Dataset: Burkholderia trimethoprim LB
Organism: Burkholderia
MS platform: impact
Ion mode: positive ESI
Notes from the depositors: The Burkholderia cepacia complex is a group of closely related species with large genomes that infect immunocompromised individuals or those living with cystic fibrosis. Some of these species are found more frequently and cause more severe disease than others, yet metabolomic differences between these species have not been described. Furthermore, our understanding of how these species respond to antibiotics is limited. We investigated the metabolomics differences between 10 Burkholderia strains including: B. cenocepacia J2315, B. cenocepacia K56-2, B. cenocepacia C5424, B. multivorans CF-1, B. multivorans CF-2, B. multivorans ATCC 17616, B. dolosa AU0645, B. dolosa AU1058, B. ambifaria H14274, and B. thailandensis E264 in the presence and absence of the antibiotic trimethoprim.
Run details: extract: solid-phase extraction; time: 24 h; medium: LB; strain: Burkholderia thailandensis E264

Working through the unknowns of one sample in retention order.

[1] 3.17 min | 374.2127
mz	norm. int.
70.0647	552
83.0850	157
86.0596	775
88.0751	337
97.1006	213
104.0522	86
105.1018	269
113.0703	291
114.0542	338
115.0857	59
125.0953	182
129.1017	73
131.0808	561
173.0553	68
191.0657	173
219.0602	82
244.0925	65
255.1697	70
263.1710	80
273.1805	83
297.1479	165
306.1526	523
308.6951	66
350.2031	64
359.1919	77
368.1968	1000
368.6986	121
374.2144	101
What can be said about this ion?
Mass differences fit C5H8 to 306.1526. Low-mass fragments fit 115.0857 C5H11N2O+, 105.1018 C4H13N2O+, 97.1006 C7H13+, 88.0751 C4H10NO+, 86.0596 C4H8NO+, 83.0850 C6H11+, 70.0647 C4H8N+. Commonly read as 70.0647 (proline immonium), though other structures fit.

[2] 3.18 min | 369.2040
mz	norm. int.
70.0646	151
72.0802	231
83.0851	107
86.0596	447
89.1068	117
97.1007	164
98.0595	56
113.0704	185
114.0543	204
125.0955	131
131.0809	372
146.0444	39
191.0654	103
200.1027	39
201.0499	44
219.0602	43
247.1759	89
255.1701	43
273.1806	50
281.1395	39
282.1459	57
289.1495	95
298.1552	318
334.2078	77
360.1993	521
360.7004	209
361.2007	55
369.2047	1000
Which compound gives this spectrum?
Low-mass fragments fit 97.1007 C7H13+, 89.1068 C4H13N2+, 86.0596 C4H8NO+, 83.0851 C6H11+, 72.0802 C4H10N+, 70.0646 C4H8N+. Commonly read as 70.0646 (proline immonium), though other structures fit.

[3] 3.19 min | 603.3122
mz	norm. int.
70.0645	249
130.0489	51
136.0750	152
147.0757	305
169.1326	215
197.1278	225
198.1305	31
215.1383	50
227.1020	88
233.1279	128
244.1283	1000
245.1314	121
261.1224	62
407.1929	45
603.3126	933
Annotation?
[M+H]+ of C29H42N6O8; probably CC(C)C(N)C(=O)N1CCCC1C(=O)NC(Cc1ccc(O)cc1)C(=O)N1CCCC1C(=O)NC(CCC(N)=O)C(=O)O or a near isomer. (p = 0.79).
Structure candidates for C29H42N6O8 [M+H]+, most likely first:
CC(C)C(N)C(=O)N1CCCC1C(=O)NC(Cc1ccc(O)cc1)C(=O)N1CCCC1C(=O)NC(CCC(N)=O)C(=O)O (79%)
none of these (21%)
Annotated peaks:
70.0645 C4H8N+
130.0489 C5H8NO3+
136.0750 C8H10NO+
147.0757 C5H11N2O3+
169.1326 C9H17N2O+
197.1278 C10H17N2O2+
215.1383 C10H19N2O3+
233.1279 C13H17N2O2+
244.1283 C10H18N3O4+
261.1224 C14H17N2O3+
603.3126 C29H43N6O8+ (precursor)

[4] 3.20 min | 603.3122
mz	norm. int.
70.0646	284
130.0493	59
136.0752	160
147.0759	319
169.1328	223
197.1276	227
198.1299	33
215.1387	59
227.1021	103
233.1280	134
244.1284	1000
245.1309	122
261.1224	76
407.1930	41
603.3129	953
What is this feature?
[M+H]+ of C29H42N6O8; probably CC(C)C(N)C(=O)N1CCCC1C(=O)NC(Cc1ccc(O)cc1)C(=O)N1CCCC1C(=O)NC(CCC(N)=O)C(=O)O or a near isomer. (p = 0.79).
Structure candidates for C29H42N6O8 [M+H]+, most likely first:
CC(C)C(N)C(=O)N1CCCC1C(=O)NC(Cc1ccc(O)cc1)C(=O)N1CCCC1C(=O)NC(CCC(N)=O)C(=O)O (79%)
none of these (21%)
Annotated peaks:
70.0646 C4H8N+
130.0493 C5H8NO3+
136.0752 C8H10NO+
147.0759 C5H11N2O3+
169.1328 C9H17N2O+
197.1276 C10H17N2O2+
215.1387 C10H19N2O3+
233.1280 C13H17N2O2+
244.1284 C10H18N3O4+
261.1224 C14H17N2O3+
603.3129 C29H43N6O8+ (precursor)

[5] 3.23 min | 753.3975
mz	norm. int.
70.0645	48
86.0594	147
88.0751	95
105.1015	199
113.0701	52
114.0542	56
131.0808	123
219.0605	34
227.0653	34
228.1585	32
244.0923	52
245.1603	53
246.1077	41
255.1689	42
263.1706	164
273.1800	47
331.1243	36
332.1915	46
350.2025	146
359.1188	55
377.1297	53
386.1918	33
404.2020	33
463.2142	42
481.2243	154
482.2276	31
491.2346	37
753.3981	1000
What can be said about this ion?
Low-mass fragments fit 105.1015 C4H13N2O+, 88.0751 C4H10NO+, 86.0594 C4H8NO+, 70.0645 C4H8N+. Commonly read as 70.0645 (proline immonium), though other structures fit. Formula candidates: C41H57N2O11+, score 0.09.

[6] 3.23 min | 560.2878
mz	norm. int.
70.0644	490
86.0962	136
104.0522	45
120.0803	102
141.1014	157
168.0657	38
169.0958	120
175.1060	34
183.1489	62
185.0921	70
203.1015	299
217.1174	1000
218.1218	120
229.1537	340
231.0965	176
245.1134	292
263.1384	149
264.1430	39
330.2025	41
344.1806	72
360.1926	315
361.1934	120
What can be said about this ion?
C24H42N5O10+; most likely C24H41N5O10 as [M+H]+. No structure assigned. Class: Polypeptides. A better scan would help confirm this. (p = 0.92).
Structure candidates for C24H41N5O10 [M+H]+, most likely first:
CCC(C)C(NC(=O)C(CCC(=O)O)NC(=O)C(N)C(C)O)C(=O)N1CCCC1C(=O)NC(C(=O)O)C(C)O (in silico) (11%)
CC(C)CC(NC(=O)C(CCC(=O)O)NC(=O)C(N)C(C)O)C(=O)N1CCCC1C(=O)NC(C(=O)O)C(C)O (in silico) (7%)
none of these (82%)
Annotated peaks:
70.0644 C4H8N+
86.0962 C5H12N+
141.1014 C7H13N2O+
169.0958 C8H13N2O2+
185.0921 C8H13N2O3+
203.1015 C8H15N2O4+
217.1174 C9H17N2O4+
231.0965 C9H15N2O5+
245.1134 C10H17N2O5+
263.1384 C14H19N2O3+

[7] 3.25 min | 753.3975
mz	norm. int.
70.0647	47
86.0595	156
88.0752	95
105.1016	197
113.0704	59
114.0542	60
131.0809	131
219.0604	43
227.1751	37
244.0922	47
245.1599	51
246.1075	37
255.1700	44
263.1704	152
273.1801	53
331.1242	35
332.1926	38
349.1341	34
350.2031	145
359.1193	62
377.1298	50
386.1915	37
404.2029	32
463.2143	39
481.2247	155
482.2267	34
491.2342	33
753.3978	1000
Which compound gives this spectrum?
Low-mass fragments fit 105.1016 C4H13N2O+, 88.0752 C4H10NO+, 86.0595 C4H8NO+, 70.0647 C4H8N+. Commonly read as 70.0647 (proline immonium), though other structures fit. Formula candidates: C41H57N2O11+, score 0.09.

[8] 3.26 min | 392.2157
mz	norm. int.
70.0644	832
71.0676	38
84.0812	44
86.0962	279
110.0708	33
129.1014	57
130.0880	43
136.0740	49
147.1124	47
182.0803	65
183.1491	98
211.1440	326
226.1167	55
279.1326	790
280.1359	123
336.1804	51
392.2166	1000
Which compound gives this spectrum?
[M+H]+ of C20H29N3O5; a weak lead is Ile-Pro-Tyr, CCC(C)C(N)C(=O)N1CCCC1C(=O)NC(Cc1ccc(O)cc1)C(=O)O or something close to it. Class: Carboxylic acids and derivatives. (p = 0.53).
Structure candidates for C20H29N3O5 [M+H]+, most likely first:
Ile-Pro-Tyr, CCC(C)C(N)C(=O)N1CCCC1C(=O)NC(Cc1ccc(O)cc1)C(=O)O (20%)
Leu-Pro-Tyr, CC(C)CC(N)C(=O)N1CCCC1C(=O)NC(Cc1ccc(O)cc1)C(=O)O (15%)
none of these (65%)
Annotated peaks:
70.0644 C4H8N+
84.0812 C5H10N+
86.0962 C5H12N+
110.0708 C5H8N3+
129.1014 C6H13N2O+
136.0740 C8H10NO+
147.1124 C6H15N2O2+
182.0803 C9H12NO3+
226.1167 C10H16N3O3+
279.1326 C14H19N2O4+
336.1804 C18H26NO5+
392.2166 C20H30N3O5+ (precursor)

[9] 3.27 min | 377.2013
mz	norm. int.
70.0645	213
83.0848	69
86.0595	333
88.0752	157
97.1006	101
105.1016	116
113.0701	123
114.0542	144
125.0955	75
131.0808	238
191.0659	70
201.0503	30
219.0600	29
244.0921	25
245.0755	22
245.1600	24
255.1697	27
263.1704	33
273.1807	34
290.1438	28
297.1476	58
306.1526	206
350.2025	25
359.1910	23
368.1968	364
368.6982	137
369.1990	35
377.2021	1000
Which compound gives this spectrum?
Low-mass fragments fit 105.1016 C4H13N2O+, 97.1006 C7H13+, 88.0752 C4H10NO+, 86.0595 C4H8NO+, 83.0848 C6H11+, 70.0645 C4H8N+. Commonly read as 70.0645 (proline immonium), though other structures fit.

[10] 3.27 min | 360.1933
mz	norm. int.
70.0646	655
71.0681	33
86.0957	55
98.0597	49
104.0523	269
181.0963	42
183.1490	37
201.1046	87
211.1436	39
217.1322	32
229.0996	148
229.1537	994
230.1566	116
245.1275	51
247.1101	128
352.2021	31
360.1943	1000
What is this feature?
C16H30N3O4S+; most likely C16H29N3O4S as [M+H]+. No structure assigned. (p = 0.76).
Structure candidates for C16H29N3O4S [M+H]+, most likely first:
Met-Pro-Ile, CCC(C)C(NC(=O)C1CCCN1C(=O)C(N)CCSC)C(=O)O (19%)
Met-Pro-Leu, CSCCC(N)C(=O)N1CCCC1C(=O)NC(CC(C)C)C(=O)O (8%)
Met-Ile-Pro, CCC(C)C(NC(=O)C(N)CCSC)C(=O)N1CCCC1C(=O)O (7%)
Met-Leu-Pro, CSCCC(N)C(=O)NC(CC(C)C)C(=O)N1CCCC1C(=O)O (3%)
none of these (63%)
Annotated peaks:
70.0646 C4H8N+
86.0957 C5H12N+
98.0597 C5H8NO+
104.0523 C4H10NS+
181.0963 C9H13N2O2+
201.1046 C9H17N2OS+
229.0996 C10H17N2O2S+
245.1275 C14H17N2O2+
247.1101 C10H19N2O3S+
360.1943 C16H30N3O4S+ (precursor)

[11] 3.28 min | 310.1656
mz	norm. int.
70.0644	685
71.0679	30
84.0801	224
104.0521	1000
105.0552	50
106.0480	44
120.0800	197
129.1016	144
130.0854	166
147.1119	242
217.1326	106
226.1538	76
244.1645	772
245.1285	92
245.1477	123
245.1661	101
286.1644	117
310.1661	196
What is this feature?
Low-mass fragments fit 84.0801 C5H10N+, 70.0644 C4H8N+. Commonly read as 84.0801 (lysine or pipecolate immonium), 70.0644 (proline immonium), though other structures fit.

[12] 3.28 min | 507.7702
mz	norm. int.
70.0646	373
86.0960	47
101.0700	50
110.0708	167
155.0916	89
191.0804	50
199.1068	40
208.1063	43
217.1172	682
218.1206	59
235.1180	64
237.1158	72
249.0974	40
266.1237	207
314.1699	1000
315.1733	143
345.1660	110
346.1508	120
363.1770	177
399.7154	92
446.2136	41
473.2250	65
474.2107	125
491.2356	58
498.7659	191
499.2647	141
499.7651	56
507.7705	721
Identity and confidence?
Low-mass fragments fit 101.0700 C4H9N2O+, 70.0646 C4H8N+. Commonly read as 70.0646 (proline immonium), though other structures fit.

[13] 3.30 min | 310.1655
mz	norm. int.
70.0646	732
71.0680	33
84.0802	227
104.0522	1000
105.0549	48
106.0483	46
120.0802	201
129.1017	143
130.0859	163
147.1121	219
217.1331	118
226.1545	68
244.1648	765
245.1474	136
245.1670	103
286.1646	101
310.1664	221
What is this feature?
Low-mass fragments fit 84.0802 C5H10N+, 70.0646 C4H8N+. Commonly read as 84.0802 (lysine or pipecolate immonium), 70.0646 (proline immonium), though other structures fit.

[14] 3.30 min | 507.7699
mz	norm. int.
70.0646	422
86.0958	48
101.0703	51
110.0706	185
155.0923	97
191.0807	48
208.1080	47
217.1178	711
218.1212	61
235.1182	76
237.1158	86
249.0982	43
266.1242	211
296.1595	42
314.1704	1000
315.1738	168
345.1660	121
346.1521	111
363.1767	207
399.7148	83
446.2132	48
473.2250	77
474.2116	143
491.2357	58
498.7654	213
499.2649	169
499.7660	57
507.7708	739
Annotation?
Low-mass fragments fit 101.0703 C4H9N2O+, 70.0646 C4H8N+. Commonly read as 70.0646 (proline immonium), though other structures fit.

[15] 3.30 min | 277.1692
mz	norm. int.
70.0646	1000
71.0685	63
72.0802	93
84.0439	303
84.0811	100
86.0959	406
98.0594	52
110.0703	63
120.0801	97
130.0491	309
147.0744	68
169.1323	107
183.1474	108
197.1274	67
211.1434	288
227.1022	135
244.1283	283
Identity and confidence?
Low-mass fragments fit 86.0959 C5H12N+, 84.0811 C5H10N+, 72.0802 C4H10N+, 70.0646 C4H8N+. Commonly read as 86.0959 (leucine or isoleucine immonium), 70.0646 (proline immonium), though other structures fit.
